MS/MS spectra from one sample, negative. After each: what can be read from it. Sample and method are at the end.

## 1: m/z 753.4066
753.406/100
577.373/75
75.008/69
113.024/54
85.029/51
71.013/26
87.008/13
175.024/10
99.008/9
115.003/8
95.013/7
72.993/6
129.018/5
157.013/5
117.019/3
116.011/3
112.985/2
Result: Tentative composition C39H61O14-. Observed at 525 s. CE 35.
Peak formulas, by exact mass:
m/z 753.406 precursor
m/z 175.024 C6H7O6-
m/z 157.013 C6H5O5-
m/z 129.018 C5H5O4-
m/z 117.019 C4H5O4-
m/z 115.003 C4H3O4-
m/z 113.024 C5H5O3-
m/z 99.008 C4H3O3-
m/z 95.013 C5H3O2-
m/z 87.008 C3H3O3-
m/z 85.029 C4H5O2-
m/z 75.008 C2H3O3-
m/z 72.993 C2HO3-
m/z 71.013 C3H3O2-

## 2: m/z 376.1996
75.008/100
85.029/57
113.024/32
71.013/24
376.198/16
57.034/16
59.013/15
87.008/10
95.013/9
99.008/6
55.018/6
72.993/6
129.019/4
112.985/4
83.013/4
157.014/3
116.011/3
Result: Likely multiply charged ion. Another ion of the same compound would help confirm this. Observed at 526 s. CE 35.

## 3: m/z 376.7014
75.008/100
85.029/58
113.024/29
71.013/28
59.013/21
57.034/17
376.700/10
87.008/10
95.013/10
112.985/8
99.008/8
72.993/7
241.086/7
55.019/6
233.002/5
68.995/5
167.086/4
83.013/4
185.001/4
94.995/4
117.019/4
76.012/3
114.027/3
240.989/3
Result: Unknown. The spectrum may be mixed. Observed at 527 s. CE 35.

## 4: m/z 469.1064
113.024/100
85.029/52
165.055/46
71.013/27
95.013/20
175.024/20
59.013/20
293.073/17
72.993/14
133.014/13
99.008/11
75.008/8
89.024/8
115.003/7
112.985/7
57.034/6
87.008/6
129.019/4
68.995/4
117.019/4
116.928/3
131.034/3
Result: Ranked ion formulas (unconfirmed): C14H21N4O14-, score 0.32; C24H22O8P-, score 0.31; C25H22ClO7-, score 0.13. The spectrum may be mixed. Observed at 534 s. CE 35.

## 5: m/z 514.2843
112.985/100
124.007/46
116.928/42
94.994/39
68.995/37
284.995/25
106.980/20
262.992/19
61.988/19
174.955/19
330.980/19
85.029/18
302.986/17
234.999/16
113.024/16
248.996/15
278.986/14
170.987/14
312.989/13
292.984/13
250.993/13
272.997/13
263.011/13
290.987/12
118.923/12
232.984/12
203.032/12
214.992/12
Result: Tentative composition C26H44NO7S-. Much of the strong signal is not assigned to this ion. Observed at 537 s. CE 35.

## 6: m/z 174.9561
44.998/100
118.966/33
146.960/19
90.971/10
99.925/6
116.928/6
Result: Likely inorganic or metal-containing ion. Observed at 547 s. CE 35.

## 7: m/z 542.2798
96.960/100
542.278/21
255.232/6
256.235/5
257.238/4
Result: Ranked ion formulas (unconfirmed): C27H44NO8S-, score 0.48. Observed at 554 s. CE 35.

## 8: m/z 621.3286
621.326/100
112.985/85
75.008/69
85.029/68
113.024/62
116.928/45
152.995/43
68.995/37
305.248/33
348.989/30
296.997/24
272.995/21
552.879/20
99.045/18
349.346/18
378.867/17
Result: Tentative composition C33H49O11-. This scan alone may not settle the call. Observed at 554 s. CE 35.

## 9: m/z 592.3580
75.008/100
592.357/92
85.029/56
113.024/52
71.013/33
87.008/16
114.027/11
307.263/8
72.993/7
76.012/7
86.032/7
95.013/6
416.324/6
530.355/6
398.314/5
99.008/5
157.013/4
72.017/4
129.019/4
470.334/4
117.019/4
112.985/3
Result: C33H51O9-; most likely C33H52O9 as [M-H]-. No structure assigned. The selected precursor is its M+1 isotope peak. Observed at 571 s. CE 35.

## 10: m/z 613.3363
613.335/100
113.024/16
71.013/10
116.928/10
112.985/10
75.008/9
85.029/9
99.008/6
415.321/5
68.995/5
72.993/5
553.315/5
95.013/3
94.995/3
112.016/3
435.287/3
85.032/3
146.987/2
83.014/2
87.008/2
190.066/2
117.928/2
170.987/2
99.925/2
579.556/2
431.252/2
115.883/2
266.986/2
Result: C33H50NaO9-; most likely C33H52O9 as [M+Na-2H]-. No structure assigned. Another ion of the same compound would help confirm this. Observed at 572 s. CE 35.
Peak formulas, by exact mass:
m/z 613.335 precursor
m/z 553.315 C33H45O7- (H5NaO2 lost)
m/z 435.287 C29H39O3-
m/z 113.024 C5H5O3-
m/z 112.985 C2H2NaO4-
m/z 112.016 C5H4O3-•
m/z 99.008 C4H3O3-
m/z 95.013 C5H3O2-
m/z 87.008 C3H3O3-
m/z 85.029 C4H5O2-
m/z 83.014 C4H3O2-
m/z 75.008 C2H3O3-
m/z 72.993 C2HO3-
m/z 71.013 C3H3O2-
m/z 68.995 CH2NaO2-

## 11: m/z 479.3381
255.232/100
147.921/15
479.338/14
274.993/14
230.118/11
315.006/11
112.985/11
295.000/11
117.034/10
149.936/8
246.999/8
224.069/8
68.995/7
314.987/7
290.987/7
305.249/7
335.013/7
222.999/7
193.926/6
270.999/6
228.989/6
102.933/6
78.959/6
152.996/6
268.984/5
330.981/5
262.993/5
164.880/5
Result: Tentative composition C28H47O6-. The spectrum may be mixed. Observed at 575 s. CE 35.
Peak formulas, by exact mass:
m/z 479.338 precursor
m/z 255.232 C16H31O2-
m/z 117.034 C8H5O-

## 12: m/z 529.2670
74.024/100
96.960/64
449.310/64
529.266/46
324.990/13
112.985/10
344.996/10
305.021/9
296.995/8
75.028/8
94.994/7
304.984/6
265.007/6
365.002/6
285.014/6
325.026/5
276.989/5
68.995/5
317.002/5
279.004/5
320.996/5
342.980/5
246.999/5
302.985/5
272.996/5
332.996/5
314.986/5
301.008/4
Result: C26H42NO8S-; most likely C26H43NO8S as [M-H]-. No structure assigned. Likely class: Steroids and steroid derivatives. The selected precursor is its M+1 isotope peak. The spectrum may be mixed. Observed at 578 s. CE 35.

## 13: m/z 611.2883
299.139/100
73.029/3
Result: C35H39N4O6-; most likely C35H40N4O6 as [M-H]-. No structure assigned. Likely class: Tetrapyrroles and derivatives. Observed at 581 s. CE 35.
Ranked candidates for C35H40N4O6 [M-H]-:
0.21 C=CC1=C(C)C(=Cc2[nH]c(Cc3[nH]c(C=C4NC(=O)C(C)=C4C=C)c(C)c3CCC(=O)OC)c(CCC(=O)OC)c2C)NC1=O
0.12 C=CC1=C(C)C(=O)NC1=Cc1[nH]c(Cc2[nH]c(C=C3NC(=O)C(C)=C3C=C)c(C)c2CCC(=O)OC)c(CCC(=O)OC)c1C
0.05 C=CC1=C(C)C(=Cc2[nH]c(Cc3[nH]c(C=C4NC(=O)C(C=C)=C4C)c(C)c3CCC(=O)OC)c(CCC(=O)OC)c2C)NC1=O
0.62 something else
Peak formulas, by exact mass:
m/z 299.139 C17H19N2O3-

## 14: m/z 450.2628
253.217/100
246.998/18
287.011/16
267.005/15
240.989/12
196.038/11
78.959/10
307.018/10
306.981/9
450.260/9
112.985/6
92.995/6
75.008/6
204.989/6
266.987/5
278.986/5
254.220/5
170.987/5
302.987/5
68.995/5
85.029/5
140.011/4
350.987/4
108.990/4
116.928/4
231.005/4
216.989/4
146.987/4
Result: Likely the lipid LPE 16:1 (C21H42NO7P, [M-H]-). The spectrum may be mixed. Observed at 583 s. CE 35.
Peak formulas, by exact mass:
m/z 450.260 precursor
m/z 253.217 C16H29O2-
m/z 231.005 C8H8O6P-
m/z 204.989 C6H6O6P-
m/z 196.038 C5H11NO5P-
m/z 140.011 C2H7NO4P-
m/z 85.029 C4H5O2-
m/z 78.959 O3P-
m/z 75.008 C2H3O3-

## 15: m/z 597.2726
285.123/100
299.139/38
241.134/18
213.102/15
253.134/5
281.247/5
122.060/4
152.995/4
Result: C34H37N4O6-; most likely C34H38N4O6 as [M-H]-. No structure assigned. Likely class: Tetrapyrroles and derivatives. Observed at 604 s. CE 35.
Peak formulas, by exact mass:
m/z 299.139 C17H19N2O3-
m/z 285.123 C16H17N2O3-
m/z 253.134 C16H17N2O-
m/z 241.134 C15H17N2O-
m/z 213.102 C13H13N2O-

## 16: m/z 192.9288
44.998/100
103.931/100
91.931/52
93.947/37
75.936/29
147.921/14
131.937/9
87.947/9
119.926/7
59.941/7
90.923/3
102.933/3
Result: Likely inorganic or metal-containing ion. Observed at 631 s. CE 35.

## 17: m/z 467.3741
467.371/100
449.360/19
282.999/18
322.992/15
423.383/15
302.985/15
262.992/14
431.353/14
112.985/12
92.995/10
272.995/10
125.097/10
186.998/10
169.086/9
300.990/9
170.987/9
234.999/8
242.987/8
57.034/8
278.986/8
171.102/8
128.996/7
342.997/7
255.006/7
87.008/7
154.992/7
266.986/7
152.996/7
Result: Tentative composition C28H51O5-. Another ion of the same compound would help confirm this. The spectrum may be mixed. Observed at 642 s. CE 35.

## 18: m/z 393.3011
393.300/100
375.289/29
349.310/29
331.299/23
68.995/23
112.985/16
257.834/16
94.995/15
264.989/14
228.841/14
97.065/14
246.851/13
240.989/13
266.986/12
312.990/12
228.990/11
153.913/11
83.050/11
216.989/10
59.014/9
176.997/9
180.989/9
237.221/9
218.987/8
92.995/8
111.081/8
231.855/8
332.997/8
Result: Composition C24H41O4-; not identified further. The spectrum may be mixed. Observed at 648 s. CE 35.

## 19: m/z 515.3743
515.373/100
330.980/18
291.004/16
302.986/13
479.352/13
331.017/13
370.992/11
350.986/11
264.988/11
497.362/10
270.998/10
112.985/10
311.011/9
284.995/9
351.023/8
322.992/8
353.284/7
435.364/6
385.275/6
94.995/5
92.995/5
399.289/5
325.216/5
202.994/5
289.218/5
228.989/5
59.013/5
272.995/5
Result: Tentative composition C32H51O5-. The spectrum may be mixed. Observed at 653 s. CE 35.

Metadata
Sample origin: Homo sapiens
Instrument: Thermo Orbitrap Fusion Lumos Tribrid
Sample: method: reversed-phase negative; treatment: CD19 CAR T cell therapy; material: bone marrow serum; time: day 28 after CAR T infusion; clinical group: leukemia, long-term responder to CD19 CAR T therapy; sample source: Bone marrow serum
Title: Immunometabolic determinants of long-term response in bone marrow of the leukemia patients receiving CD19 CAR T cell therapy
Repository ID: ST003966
